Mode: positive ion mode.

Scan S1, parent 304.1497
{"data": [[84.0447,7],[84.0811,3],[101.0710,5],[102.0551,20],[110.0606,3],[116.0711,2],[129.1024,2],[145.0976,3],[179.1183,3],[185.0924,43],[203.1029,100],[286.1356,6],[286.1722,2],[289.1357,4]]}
Fragments with one fitting formula: 102.0551 C4H8NO2+, 84.0447 C4H6NO+. Eluted at 0.8 min.

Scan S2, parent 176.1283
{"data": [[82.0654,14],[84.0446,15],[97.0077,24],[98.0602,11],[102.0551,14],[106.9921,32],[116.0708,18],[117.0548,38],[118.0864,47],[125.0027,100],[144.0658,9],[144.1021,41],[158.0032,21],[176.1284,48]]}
Fragments with one fitting formula: 144.1021 C7H14NO2+, 118.0864 C5H12NO2+, 117.0548 C5H9O3+, 116.0708 C5H10NO2+, 102.0551 C4H8NO2+. Eluted at 0.9 min.

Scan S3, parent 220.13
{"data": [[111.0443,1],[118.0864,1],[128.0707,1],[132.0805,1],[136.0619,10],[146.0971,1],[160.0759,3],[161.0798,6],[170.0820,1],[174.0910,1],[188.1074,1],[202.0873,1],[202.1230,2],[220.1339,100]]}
Fragments with one fitting formula: 136.0619 C5H6N5+, 128.0707 C6H10NO2+, 118.0864 C5H12NO2+, 111.0443 C6H7O2+. Commonly read as 136.0619 (protonated adenine), though other structures fit. Eluted at 2.1 min.

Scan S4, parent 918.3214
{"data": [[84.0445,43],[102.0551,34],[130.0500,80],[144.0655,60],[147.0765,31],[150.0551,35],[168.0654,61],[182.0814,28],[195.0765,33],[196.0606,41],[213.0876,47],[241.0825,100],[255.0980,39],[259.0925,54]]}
Fragments with one fitting formula: 147.0765 C5H11N2O3+, 144.0655 C6H10NO3+, 130.0500 C5H8NO3+, 102.0551 C4H8NO2+, 84.0445 C4H6NO+. Commonly read as 84.0445 (glutamate or glutamine fragment), though other structures fit. Eluted at 2.2 min.

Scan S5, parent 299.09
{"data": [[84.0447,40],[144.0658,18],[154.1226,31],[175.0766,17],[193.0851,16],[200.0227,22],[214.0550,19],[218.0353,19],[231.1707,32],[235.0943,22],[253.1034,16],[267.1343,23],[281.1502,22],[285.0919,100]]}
Fragments with one fitting formula: 144.0658 C6H10NO3+, 84.0447 C4H6NO+. Commonly read as 84.0447 (glutamate or glutamine fragment), though other structures fit. Eluted at 3.4 min.

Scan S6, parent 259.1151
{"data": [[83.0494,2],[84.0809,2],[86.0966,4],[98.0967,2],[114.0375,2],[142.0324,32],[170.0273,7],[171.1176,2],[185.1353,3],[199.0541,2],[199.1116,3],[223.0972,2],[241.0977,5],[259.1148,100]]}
Fragments with one fitting formula: 171.1176 C13H15+, 98.0967 C6H12N+, 86.0966 C5H12N+, 84.0809 C5H10N+, 83.0494 C5H7O+. Eluted at 3.5 min.

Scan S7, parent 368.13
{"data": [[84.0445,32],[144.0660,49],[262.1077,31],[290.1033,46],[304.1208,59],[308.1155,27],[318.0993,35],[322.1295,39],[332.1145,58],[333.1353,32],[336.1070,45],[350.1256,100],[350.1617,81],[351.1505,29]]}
Fragments with one fitting formula: 144.0660 C6H10NO3+, 84.0445 C4H6NO+. Commonly read as 84.0445 (glutamate or glutamine fragment), though other structures fit. Eluted at 3.6 min.

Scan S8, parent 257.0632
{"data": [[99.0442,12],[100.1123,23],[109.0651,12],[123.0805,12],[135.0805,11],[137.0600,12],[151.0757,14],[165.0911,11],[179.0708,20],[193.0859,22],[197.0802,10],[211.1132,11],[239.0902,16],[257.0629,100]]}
Fragments with one fitting formula: 99.0442 C5H7O2+. Eluted at 3.6 min.

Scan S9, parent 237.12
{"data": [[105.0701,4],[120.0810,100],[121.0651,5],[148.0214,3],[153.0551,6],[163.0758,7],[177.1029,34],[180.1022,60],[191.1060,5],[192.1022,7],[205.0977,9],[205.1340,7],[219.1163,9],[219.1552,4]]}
Unassigned. Eluted at 3.7 min.

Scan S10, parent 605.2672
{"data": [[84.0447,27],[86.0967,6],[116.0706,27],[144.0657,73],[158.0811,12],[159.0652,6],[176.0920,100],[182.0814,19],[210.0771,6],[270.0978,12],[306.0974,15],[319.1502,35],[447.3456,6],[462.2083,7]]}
Fragments with one fitting formula: 144.0657 C6H10NO3+, 116.0706 C5H10NO2+, 86.0967 C5H12N+, 84.0447 C4H6NO+. Commonly read as 84.0447 (glutamate or glutamine fragment), though other structures fit. Eluted at 4.0 min.

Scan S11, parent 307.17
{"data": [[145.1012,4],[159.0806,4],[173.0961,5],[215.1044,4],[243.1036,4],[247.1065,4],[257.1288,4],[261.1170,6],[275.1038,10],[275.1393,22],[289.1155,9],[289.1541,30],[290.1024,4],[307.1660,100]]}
Unknown. Eluted at 4.1 min.

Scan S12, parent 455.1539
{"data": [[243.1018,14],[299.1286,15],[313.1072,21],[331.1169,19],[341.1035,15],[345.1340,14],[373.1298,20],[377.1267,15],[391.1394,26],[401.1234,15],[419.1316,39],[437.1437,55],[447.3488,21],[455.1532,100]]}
Unassigned. Eluted at 4.1 min.

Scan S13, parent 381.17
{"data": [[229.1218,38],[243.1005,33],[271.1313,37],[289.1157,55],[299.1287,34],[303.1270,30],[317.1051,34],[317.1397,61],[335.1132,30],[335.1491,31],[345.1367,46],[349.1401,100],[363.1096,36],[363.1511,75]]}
No annotation. Eluted at 4.2 min.

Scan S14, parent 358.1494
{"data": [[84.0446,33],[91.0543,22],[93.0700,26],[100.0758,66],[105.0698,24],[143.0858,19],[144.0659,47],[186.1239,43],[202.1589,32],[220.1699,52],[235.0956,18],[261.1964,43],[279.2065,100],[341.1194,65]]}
Fragments with one fitting formula: 144.0659 C6H10NO3+, 143.0858 C11H11+, 105.0698 C8H9+, 100.0758 C5H10NO+, 93.0700 C7H9+, 91.0543 C7H7+, 84.0446 C4H6NO+. Commonly read as 91.0543 (benzyl or tropylium), 84.0446 (glutamate or glutamine fragment), though other structures fit. Eluted at 4.4 min.

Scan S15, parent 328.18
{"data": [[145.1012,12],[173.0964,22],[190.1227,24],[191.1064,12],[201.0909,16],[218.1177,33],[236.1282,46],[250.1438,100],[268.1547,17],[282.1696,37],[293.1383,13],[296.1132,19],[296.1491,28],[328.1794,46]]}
Reads as calcium adduct ion (CaC15H30NO4+). Confidence 0.52. Eluted at 5.0 min.

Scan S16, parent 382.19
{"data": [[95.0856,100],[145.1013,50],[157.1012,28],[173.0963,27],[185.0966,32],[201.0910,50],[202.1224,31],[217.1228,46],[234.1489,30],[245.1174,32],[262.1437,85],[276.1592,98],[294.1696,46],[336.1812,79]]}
Reads as calcium adduct ion (CaC18H32NO5+). Confidence 0.60. Eluted at 7.1 min.

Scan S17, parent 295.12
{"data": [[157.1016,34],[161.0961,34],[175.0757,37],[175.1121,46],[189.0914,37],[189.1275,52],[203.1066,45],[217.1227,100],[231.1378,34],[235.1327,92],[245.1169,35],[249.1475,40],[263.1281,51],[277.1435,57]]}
Fragments with one fitting formula: 157.1016 C12H13+. Eluted at 7.5 min.

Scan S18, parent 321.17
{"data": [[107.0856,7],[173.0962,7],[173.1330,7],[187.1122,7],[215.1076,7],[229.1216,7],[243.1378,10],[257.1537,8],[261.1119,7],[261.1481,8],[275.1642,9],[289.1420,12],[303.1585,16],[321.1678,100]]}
Fragments with one fitting formula: 173.1330 C13H17+, 107.0856 C8H11+. Eluted at 7.6 min.

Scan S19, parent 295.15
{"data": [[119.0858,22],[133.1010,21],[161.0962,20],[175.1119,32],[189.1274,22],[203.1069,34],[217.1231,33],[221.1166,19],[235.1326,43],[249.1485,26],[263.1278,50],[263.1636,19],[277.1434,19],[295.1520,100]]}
Fragments with one fitting formula: 133.1010 C10H13+, 119.0858 C9H11+. Eluted at 8.2 min.

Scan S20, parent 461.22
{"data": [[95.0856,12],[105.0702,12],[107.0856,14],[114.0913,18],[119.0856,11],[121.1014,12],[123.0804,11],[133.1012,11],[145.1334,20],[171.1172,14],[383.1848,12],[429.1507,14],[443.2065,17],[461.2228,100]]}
Fragments with one fitting formula: 171.1172 C13H15+, 133.1012 C10H13+, 121.1014 C9H13+, 119.0856 C9H11+, 107.0856 C8H11+, 105.0702 C8H9+, 95.0856 C7H11+. Eluted at 8.3 min.

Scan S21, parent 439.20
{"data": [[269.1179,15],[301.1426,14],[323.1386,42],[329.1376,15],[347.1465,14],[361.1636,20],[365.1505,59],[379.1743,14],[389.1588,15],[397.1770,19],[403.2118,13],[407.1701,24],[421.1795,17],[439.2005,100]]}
Not annotated. Eluted at 8.4 min.

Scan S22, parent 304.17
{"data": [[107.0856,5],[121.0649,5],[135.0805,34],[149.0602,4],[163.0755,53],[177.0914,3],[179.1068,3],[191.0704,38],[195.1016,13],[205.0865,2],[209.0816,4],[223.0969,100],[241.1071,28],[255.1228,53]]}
Fragments with one fitting formula: 121.0649 C8H9O+, 107.0856 C8H11+. Eluted at 8.5 min.

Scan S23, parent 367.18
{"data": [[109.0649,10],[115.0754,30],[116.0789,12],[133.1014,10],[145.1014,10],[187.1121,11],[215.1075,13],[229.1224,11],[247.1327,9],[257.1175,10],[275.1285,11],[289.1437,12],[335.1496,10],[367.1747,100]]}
Fragments with one fitting formula: 133.1014 C10H13+, 115.0754 C6H11O2+, 109.0649 C7H9O+. Eluted at 8.6 min.

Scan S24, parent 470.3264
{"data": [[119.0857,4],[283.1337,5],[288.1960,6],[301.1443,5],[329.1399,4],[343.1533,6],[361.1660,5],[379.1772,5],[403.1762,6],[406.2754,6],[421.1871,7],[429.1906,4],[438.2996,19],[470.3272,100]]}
Fragments with one fitting formula: 119.0857 C9H11+. Eluted at 8.6 min.

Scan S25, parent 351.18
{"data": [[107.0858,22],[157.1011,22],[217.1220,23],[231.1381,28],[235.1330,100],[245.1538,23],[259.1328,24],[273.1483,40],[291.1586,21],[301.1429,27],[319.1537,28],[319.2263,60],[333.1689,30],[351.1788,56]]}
Fragments with one fitting formula: 157.1011 C12H13+, 107.0858 C8H11+. Eluted at 8.7 min.

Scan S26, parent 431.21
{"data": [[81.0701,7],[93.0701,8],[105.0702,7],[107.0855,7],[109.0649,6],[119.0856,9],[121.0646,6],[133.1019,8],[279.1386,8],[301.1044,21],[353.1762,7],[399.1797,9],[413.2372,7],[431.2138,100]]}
Fragments with one fitting formula: 133.1019 C10H13+, 119.0856 C9H11+, 109.0649 C7H9O+, 107.0855 C8H11+, 105.0702 C8H9+, 93.0701 C7H9+, 81.0701 C6H9+. Eluted at 8.9 min.

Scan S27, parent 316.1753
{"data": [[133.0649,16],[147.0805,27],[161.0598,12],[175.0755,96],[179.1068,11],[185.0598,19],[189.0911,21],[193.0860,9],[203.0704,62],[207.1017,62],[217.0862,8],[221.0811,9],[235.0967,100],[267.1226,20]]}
No annotation. Eluted at 9.0 min.

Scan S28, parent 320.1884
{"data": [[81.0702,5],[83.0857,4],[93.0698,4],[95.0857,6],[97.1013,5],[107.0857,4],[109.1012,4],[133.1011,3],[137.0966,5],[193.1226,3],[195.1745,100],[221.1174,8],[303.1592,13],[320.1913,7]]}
Fragments with one fitting formula: 95.0857 C7H11+. Eluted at 9.2 min.

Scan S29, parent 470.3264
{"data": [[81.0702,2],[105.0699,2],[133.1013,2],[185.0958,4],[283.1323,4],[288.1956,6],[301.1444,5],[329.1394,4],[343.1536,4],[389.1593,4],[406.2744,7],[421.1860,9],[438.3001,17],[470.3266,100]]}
Fragments with one fitting formula: 133.1013 C10H13+, 105.0699 C8H9+, 81.0702 C6H9+. Eluted at 9.3 min.

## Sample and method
Source given for the study: environmental samples
MS platform: Q Exactive
Method: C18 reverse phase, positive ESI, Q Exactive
Material: seawater dissolved organic matter
Extract: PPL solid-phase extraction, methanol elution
Latitude and longitude as deposited: 34.85 N, 121.43 W
Title: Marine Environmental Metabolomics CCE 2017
